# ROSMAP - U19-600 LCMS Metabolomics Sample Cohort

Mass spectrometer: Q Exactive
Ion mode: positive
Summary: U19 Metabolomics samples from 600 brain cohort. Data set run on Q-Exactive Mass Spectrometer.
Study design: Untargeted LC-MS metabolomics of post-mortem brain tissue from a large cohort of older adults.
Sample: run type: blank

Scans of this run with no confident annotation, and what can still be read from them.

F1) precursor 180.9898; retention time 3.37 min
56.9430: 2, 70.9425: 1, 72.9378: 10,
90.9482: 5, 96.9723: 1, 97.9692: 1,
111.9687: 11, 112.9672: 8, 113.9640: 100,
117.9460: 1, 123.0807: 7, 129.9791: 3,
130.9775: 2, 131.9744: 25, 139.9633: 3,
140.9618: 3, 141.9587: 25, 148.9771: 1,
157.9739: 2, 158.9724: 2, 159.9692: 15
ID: Likely inorganic or metal-containing ion.

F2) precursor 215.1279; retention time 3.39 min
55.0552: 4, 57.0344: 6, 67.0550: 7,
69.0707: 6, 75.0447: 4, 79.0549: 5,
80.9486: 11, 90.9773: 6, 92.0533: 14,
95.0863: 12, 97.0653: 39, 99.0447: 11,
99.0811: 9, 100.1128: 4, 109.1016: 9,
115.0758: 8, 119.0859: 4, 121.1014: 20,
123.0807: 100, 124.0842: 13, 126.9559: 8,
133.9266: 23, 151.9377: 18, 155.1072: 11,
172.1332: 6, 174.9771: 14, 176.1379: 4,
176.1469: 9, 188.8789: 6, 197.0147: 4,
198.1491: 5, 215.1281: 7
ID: Likely formula C11H18O4 ([M+H]+, ion C11H19O4+). This scan alone may not settle the call.
Assigned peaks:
215.1281 precursor
155.1072 C9H15O2+
123.0807 C8H11O+
121.1014 C9H13+
119.0859 C9H11+
115.0758 C6H11O2+
109.1016 C8H13+
99.0811 C6H11O+
99.0447 C5H7O2+
97.0653 C6H9O+
95.0863 C7H11+
79.0549 C6H7+
69.0707 C5H9+
67.0550 C5H7+
57.0344 C3H5O+

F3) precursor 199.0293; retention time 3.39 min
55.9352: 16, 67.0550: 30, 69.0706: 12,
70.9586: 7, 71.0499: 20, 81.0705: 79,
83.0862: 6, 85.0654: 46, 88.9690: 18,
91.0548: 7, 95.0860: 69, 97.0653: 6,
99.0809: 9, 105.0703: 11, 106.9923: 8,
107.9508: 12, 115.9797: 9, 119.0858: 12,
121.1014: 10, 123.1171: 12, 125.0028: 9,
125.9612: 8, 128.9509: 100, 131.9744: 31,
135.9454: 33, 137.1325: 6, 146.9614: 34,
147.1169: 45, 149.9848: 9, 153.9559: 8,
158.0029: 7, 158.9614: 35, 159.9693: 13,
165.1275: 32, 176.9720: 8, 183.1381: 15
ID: Likely inorganic or metal-containing ion. This scan alone may not settle the call.

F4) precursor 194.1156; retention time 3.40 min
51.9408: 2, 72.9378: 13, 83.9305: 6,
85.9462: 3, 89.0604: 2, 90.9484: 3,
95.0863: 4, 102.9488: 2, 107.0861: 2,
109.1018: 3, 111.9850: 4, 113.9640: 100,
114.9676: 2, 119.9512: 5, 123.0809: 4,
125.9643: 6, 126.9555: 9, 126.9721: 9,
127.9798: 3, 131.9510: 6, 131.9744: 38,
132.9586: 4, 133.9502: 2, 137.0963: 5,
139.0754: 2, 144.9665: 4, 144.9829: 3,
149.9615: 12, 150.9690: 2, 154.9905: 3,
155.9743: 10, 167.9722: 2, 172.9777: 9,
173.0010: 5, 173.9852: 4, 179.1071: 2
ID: Likely inorganic or metal-containing ion. This scan alone may not settle the call.

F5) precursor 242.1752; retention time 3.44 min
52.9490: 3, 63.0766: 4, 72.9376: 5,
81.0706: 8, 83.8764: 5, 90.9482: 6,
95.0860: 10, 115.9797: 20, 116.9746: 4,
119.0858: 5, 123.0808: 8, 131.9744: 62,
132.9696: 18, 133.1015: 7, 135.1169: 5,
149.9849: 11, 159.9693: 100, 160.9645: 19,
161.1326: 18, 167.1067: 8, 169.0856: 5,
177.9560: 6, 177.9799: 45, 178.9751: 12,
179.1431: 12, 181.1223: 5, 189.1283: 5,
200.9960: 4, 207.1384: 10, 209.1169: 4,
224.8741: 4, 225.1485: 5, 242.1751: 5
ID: Best ion formula, uncertain: C13H24NO3+. Another ion of the same compound would help confirm this. Some main peaks are unassigned, so the spectrum may be mixed.

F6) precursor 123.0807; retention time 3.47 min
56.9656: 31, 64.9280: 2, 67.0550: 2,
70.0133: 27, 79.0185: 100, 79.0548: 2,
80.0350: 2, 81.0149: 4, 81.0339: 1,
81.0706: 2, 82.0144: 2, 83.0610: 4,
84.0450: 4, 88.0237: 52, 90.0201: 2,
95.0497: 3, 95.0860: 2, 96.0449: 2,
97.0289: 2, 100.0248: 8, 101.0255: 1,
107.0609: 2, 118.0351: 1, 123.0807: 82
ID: Likely formula C8H10O ([M+H]+, ion C8H11O+).

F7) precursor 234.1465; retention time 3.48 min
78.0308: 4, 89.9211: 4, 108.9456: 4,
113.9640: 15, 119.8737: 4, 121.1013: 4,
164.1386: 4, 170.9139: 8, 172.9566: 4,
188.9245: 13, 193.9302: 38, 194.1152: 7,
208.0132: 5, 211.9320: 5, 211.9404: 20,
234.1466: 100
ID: The ion is C12H21NNaO2+. Another ion of the same compound would help confirm this.

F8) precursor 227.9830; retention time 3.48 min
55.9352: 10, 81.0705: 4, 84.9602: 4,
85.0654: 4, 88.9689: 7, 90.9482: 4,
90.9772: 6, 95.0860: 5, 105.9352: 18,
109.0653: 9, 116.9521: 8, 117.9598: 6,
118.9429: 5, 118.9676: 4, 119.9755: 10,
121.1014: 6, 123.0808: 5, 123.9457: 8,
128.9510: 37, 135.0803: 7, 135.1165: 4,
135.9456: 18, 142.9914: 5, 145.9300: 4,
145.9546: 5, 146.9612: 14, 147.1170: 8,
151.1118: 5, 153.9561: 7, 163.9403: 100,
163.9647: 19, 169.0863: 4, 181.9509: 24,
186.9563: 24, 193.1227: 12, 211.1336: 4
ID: Likely inorganic or metal-containing ion.

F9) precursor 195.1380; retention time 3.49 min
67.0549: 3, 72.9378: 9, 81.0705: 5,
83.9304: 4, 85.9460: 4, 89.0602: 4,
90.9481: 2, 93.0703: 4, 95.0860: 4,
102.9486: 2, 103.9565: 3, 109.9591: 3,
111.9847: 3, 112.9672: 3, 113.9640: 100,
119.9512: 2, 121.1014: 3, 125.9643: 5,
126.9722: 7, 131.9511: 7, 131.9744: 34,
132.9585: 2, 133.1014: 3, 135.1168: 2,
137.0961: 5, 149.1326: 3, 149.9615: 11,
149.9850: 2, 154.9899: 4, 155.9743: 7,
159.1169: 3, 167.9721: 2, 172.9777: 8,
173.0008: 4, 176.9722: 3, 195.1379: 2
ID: Likely formula C12H18O2 ([M+H]+, ion C12H19O2+). Some main peaks are unassigned, so the spectrum may be mixed.

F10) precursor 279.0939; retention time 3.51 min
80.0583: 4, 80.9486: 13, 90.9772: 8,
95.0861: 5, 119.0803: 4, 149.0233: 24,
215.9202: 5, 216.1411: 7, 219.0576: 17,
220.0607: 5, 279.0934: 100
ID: The ion is C18H16OP+.

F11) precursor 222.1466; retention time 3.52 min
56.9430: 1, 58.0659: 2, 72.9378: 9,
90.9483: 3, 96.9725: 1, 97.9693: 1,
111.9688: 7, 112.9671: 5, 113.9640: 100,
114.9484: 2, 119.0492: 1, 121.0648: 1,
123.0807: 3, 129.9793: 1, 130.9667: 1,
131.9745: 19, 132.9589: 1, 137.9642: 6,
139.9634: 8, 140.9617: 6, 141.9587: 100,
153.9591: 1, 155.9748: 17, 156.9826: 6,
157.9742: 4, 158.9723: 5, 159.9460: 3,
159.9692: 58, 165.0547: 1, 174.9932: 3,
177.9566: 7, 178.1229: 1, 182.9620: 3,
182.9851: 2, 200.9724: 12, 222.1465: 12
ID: Likely inorganic or metal-containing ion.

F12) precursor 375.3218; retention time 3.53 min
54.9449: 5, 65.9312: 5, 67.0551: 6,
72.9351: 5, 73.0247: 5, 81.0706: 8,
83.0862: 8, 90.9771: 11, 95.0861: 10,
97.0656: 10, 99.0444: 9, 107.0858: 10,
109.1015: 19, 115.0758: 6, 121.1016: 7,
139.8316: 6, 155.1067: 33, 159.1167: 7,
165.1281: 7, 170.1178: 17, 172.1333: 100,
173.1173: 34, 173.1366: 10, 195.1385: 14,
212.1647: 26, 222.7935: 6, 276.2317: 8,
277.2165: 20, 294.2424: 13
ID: Ranked ion formulas (unconfirmed): C20H43N2O4+ (68% of fragment height). Assuming C20H43N2O4+: peaks explained: 195.1385 C12H19O2+, 173.1173 C9H17O3+, 172.1333 C9H18NO2+, 170.1178 C9H16NO2+, 165.1281 C11H17O+, 159.1167 C12H15+, 155.1067 C9H15O2+, 121.1016 C9H13+, 115.0758 C6H11O2+, 109.1015 C8H13+, 107.0858 C8H11+, 99.0444 C5H7O2+, 97.0656 C6H9O+, 95.0861 C7H11+, 83.0862 C6H11+, 81.0706 C6H9+, 67.0551 C5H7+. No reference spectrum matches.

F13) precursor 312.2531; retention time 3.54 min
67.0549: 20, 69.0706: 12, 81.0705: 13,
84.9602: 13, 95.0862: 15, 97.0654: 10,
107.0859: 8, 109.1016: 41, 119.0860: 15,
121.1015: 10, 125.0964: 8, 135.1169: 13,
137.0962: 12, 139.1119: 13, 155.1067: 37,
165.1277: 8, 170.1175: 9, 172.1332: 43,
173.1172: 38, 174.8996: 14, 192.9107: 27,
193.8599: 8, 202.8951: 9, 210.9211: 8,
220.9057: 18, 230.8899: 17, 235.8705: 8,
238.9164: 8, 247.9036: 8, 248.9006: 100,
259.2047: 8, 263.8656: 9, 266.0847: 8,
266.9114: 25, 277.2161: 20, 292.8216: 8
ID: Best ion formula, uncertain: C18H34NO3+.
Assigned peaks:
173.1172 C9H17O3+
172.1332 C9H18NO2+
170.1175 C9H16NO2+
165.1277 C11H17O+
155.1067 C9H15O2+
139.1119 C9H15O+
137.0962 C9H13O+
135.1169 C10H15+
125.0964 C8H13O+
121.1015 C9H13+
119.0860 C9H11+
109.1016 C8H13+
107.0859 C8H11+
97.0654 C6H9O+
95.0862 C7H11+
81.0705 C6H9+
69.0706 C5H9+
67.0549 C5H7+

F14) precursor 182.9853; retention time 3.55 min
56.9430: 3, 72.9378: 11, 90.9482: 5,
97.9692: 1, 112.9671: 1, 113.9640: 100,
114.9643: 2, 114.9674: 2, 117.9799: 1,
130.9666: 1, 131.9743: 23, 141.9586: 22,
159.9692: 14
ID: Likely inorganic or metal-containing ion.

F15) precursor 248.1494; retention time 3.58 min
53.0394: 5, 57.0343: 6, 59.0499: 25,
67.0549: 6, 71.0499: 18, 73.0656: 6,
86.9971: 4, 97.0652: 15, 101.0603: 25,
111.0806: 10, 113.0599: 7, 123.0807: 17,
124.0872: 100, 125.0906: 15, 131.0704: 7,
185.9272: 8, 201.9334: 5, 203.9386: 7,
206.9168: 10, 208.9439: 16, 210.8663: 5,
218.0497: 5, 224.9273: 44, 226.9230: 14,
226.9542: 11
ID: Formula: undetermined. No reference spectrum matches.
